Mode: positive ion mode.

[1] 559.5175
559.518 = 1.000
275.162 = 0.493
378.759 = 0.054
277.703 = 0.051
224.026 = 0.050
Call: Ion formula C34H68N2NaO2+; adduct and structure open. This ion alone may not settle the call. Observed at 890 s.

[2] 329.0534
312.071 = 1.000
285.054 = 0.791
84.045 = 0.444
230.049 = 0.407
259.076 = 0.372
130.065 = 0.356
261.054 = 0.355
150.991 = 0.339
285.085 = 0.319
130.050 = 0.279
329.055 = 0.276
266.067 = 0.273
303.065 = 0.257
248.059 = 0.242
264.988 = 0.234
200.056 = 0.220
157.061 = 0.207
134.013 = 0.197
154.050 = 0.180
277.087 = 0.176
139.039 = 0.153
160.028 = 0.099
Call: Ion formula C14H14KN2O5+; adduct and structure open. This ion alone may not settle the call. Observed at 935 s.

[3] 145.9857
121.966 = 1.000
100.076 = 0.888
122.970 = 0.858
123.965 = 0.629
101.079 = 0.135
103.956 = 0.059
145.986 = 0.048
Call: Reads as inorganic or metal-containing ion. Observed at 895 s.

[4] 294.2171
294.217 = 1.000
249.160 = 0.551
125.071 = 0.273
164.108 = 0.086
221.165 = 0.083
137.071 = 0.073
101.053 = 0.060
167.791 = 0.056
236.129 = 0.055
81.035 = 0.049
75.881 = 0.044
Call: Neutral losses: C2H7N to 249.160. Fragments with one fitting formula: 164.108 C10H14NO+, 125.071 C6H9N2O+. Candidate ion formulas, none certain: C16H28N3O2+ (65% of fragment height). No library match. Observed at 918 s.

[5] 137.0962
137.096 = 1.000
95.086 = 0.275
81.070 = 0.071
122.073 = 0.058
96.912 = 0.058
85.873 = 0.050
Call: Neutral losses: C2H2O to 95.086. Likely formula C9H12O ([M+H]+, ion C9H13O+). Observed at 913 s.
Chance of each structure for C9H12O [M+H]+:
- 3-ethylbicyclo[3.2.0]hept-3-en-6-one, CCC1=CC2C(=O)CC2C1 (0.12)
- 4-Isopropylphenol, CC(C)c1ccc(O)cc1 (0.06)
- 1-methylbicyclo[4.2.0]oct-2-en-7-one, CC12C=CCCC1C(=O)C2 (0.05)
- none of these (0.77)

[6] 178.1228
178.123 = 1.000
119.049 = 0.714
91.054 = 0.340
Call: Neutral losses: C3H9N to 119.049. Peaks explained: 119.049 C8H7O+, 91.054 C7H7+. Ion formula C11H16NO+; adduct and structure open. Observed at 926 s.
Chance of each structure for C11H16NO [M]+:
- trimethyl(phenacyl)azanium, C[N+](C)(C)CC(=O)c1ccccc1 (0.28)
- (2-formylphenyl)methyl-trimethylazanium, C[N+](C)(C)Cc1ccccc1C=O (0.18)
- [(E)-2-(4-hydroxyphenyl)ethenyl]-trimethylazanium, C[N+](C)(C)C=Cc1ccc(O)cc1 (0.13)
- trimethyl-(4-methylbenzoyl)azanium, Cc1ccc(C(=O)[N+](C)(C)C)cc1 (0.05)
- none of these (0.36)

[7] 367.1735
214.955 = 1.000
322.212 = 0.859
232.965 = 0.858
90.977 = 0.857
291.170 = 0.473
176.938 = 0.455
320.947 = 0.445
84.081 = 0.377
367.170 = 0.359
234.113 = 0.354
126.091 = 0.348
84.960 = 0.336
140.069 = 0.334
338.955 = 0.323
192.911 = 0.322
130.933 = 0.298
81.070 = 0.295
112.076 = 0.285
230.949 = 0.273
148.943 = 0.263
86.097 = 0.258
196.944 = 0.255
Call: Fragments with one fitting formula: 126.091 C7H12NO+, 112.076 C6H10NO+, 86.097 C5H12N+, 84.081 C5H10N+, 81.070 C6H9+. Possible markers: 86.097 (leucine or isoleucine immonium), 84.081 (lysine or pipecolate immonium). Formula: undetermined. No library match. Observed at 930 s.

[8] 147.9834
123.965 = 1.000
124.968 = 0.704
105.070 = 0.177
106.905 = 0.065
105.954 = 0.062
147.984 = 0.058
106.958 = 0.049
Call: Reads as inorganic or metal-containing ion. Observed at 915 s.

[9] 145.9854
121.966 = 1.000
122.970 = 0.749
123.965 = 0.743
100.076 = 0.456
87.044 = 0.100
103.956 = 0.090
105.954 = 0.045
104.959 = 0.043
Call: Reads as inorganic or metal-containing ion. Observed at 924 s.

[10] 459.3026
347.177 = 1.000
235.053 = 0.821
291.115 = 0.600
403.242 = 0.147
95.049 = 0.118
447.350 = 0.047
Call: Neutral losses: C4H8 to 403.242. Main product ions: 403.242 C24H36O3P+, 347.177 C20H28O3P+, 291.115 C16H20O3P+, 235.053 C12H12O3P+. Likely formula C28H43O3P ([M+H]+, ion C28H44O3P+). Class: Benzene and substituted derivatives. Observed at 892 s.
Chance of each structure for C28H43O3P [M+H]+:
- bis(2,4-ditert-butylphenyl) hydrogen phosphite, CC(C)(C)c1ccc(OP(O)Oc2ccc(C(C)(C)C)cc2C(C)(C)C)c(C(C)(C)C)c1 (0.49)
- bis(3,5-ditert-butylphenyl) hydrogen phosphite, CC(C)(C)c1cc(OP(O)Oc2cc(C(C)(C)C)cc(C(C)(C)C)c2)cc(C(C)(C)C)c1 (0.03)
- bis(3,4-ditert-butylphenyl) hydrogen phosphite, CC(C)(C)c1ccc(OP(O)Oc2ccc(C(C)(C)C)c(C(C)(C)C)c2)cc1C(C)(C)C (0.03)
- none of these (0.45)

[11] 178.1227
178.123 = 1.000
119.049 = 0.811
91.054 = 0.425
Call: Neutral losses: C3H9N to 119.049. Ion formula C11H16NO+; adduct and structure open. Observed at 917 s.
Chance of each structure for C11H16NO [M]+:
- trimethyl(phenacyl)azanium, C[N+](C)(C)CC(=O)c1ccccc1 (0.28)
- (2-formylphenyl)methyl-trimethylazanium, C[N+](C)(C)Cc1ccccc1C=O (0.18)
- [(E)-2-(4-hydroxyphenyl)ethenyl]-trimethylazanium, C[N+](C)(C)C=Cc1ccc(O)cc1 (0.13)
- trimethyl-(4-methylbenzoyl)azanium, Cc1ccc(C(=O)[N+](C)(C)C)cc1 (0.05)
- none of these (0.36)

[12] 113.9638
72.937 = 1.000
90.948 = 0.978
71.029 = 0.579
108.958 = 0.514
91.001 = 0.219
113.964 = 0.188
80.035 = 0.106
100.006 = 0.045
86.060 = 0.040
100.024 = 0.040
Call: Reads as iron adduct ion (FeC2H4NO+). Observed at 933 s.

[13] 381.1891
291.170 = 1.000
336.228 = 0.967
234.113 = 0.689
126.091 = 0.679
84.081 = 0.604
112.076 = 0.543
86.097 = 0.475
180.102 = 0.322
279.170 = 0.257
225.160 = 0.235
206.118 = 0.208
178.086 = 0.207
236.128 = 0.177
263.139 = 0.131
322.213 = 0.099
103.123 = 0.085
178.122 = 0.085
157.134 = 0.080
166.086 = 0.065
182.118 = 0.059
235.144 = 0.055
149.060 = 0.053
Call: Fragments with one fitting formula: 126.091 C7H12NO+, 112.076 C6H10NO+, 103.123 C5H15N2+, 86.097 C5H12N+, 84.081 C5H10N+. Possible markers: 86.097 (leucine or isoleucine immonium), 84.081 (lysine or pipecolate immonium). Formula: undetermined. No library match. Observed at 929 s.

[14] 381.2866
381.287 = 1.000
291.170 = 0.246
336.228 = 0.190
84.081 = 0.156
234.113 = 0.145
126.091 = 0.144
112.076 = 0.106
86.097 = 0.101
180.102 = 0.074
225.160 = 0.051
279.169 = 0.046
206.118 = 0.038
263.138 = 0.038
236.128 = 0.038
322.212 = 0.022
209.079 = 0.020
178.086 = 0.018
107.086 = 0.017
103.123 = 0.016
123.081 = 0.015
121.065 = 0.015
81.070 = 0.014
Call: Neutral losses: C2H7N to 336.228. Fragments with one fitting formula: 126.091 C7H12NO+, 112.076 C6H10NO+, 107.086 C8H11+, 86.097 C5H12N+, 84.081 C5H10N+. Possible markers: 86.097 (leucine or isoleucine immonium), 84.081 (lysine or pipecolate immonium). Candidate ion formulas, none certain: C20H37N4O3+ (74% of fragment height). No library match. Observed at 932 s.

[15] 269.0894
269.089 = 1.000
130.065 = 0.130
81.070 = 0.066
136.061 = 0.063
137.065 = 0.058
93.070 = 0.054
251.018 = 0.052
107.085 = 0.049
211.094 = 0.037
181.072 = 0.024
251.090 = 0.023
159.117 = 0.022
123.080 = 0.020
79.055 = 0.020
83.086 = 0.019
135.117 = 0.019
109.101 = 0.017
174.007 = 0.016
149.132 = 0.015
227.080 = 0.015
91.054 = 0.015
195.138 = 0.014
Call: Neutral losses: C2H2O to 227.080. Best ion formula, uncertain: C13H14N2NaO3+. Possibly formed in the source. Observed at 936 s.

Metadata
Organism or sample type: Solanum lycopersicum
Acquired on: Q Exactive
Preparation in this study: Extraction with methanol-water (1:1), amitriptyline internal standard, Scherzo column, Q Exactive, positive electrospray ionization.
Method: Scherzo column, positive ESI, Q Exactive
Material: Seed
Extract: methanol-water (1:1)
Data set: Tomato Endophyte Positive Mode
Tags: Tomato, Endophyte
